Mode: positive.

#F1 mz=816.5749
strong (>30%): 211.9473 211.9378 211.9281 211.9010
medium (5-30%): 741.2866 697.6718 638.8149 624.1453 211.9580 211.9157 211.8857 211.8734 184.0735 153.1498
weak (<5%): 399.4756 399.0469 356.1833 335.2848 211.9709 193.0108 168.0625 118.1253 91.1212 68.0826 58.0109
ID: Ion formula probably C44H83NO10P+. The call may need more than this one scan. Some main peaks are unassigned, so the spectrum may be mixed. Elutes at 1453 s.

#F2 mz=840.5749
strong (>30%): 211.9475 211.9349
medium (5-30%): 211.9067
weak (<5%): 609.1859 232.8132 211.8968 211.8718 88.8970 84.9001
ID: Ion formula probably C46H83NO10P+. Elutes at 1464 s.

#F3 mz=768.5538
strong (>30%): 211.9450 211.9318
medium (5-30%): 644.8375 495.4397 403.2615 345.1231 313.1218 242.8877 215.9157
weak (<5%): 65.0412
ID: Ion formula probably C43H79NO8P+. Some main peaks are unassigned, so the spectrum may be mixed. Elutes at 1502 s.

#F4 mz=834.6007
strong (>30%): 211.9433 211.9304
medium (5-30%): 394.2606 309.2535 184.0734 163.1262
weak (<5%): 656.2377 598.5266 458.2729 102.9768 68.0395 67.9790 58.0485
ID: Ion formula probably C48H85NO8P+. Some main peaks are unassigned, so the spectrum may be mixed. Elutes at 1504 s.

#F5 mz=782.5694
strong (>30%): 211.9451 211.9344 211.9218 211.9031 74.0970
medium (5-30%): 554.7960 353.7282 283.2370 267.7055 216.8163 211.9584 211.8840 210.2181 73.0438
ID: Ion formula probably C44H81NO8P+. Some main peaks are unassigned, so the spectrum may be mixed. Elutes at 1507 s.

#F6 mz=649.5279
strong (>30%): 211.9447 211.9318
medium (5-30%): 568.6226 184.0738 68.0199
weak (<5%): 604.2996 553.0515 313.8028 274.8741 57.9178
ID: Ion formula probably C35H74N2O6P+. The call may need more than this one scan. Some main peaks are unassigned, so the spectrum may be mixed. Elutes at 1526 s.

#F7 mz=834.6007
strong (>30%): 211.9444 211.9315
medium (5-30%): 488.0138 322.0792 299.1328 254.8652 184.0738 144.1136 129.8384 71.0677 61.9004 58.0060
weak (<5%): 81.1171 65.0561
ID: Ion formula probably C48H85NO8P+. Some main peaks are unassigned, so the spectrum may be mixed. Elutes at 1530 s.

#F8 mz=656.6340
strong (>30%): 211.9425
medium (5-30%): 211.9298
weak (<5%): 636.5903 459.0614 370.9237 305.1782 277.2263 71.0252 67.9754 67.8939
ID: Reads as inorganic or metal-containing ion. Elutes at 1545 s.

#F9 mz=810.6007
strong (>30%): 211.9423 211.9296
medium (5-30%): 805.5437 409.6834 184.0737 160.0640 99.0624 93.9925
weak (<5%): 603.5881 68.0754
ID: The ion is C46H85NO8P+. Some main peaks are unassigned, so the spectrum may be mixed. Elutes at 1551 s.

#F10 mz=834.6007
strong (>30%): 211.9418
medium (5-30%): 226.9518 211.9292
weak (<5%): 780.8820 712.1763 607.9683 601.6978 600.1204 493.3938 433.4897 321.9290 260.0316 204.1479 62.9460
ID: Ion formula probably C48H85NO8P+. This scan alone may not settle the call. Some main peaks are unassigned, so the spectrum may be mixed. Elutes at 1583 s.

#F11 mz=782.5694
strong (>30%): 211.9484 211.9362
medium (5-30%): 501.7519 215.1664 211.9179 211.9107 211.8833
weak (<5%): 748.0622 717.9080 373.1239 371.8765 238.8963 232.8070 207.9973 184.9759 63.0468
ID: Ion formula probably C44H81NO8P+. Some main peaks are unassigned, so the spectrum may be mixed. Elutes at 1639 s.

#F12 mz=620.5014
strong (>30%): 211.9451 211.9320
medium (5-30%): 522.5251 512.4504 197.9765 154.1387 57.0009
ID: The ion is C34H71NO6P+. Some main peaks are unassigned, so the spectrum may be mixed. Elutes at 1687 s.

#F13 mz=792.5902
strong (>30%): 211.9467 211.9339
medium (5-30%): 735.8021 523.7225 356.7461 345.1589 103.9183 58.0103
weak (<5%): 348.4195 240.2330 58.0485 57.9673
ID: Ion formula probably C46H83NO7P+. Some main peaks are unassigned, so the spectrum may be mixed. Elutes at 1701 s.

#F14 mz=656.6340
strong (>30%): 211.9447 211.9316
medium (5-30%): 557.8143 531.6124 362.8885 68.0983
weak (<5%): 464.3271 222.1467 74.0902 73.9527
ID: Reads as inorganic or metal-containing ion. Elutes at 1729 s.

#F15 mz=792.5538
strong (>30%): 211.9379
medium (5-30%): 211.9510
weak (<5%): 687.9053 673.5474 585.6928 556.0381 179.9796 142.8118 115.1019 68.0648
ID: Ion formula probably C45H79NO8P+. Some main peaks are unassigned, so the spectrum may be mixed. Elutes at 1730 s.

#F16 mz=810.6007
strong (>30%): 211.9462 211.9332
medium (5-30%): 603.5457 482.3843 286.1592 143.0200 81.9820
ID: Ion formula probably C46H85NO8P+. Some main peaks are unassigned, so the spectrum may be mixed. Elutes at 1761 s.

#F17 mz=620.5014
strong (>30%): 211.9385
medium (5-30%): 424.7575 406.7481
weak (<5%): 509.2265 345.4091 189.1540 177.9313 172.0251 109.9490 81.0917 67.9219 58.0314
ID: Reads as inorganic or metal-containing ion. Elutes at 1765 s.

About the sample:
Species: Saccharomyces cerevisiae
Acquired on: Q Exactive
Study design: Targeted lipidomics validation of LipidCreator transition lists in a yeast lipid matrix. Target lipids were spiked into Saccharomyces cerevisiae extract alongside decoy lipids to assess true and false identifications. No experimental group comparison is designed.
This injection: material: yeast lipid extract spiked with target lipid standards; method: LC-MS PRM, Q Exactive HF, C18 reverse phase
Project: MetaboLights MTBLS1376 - GNPS LipidCreator workbench to probe the lipidomic landscape - Targeted lipidomics analysis of S. cerevisiae to determine true and false identification
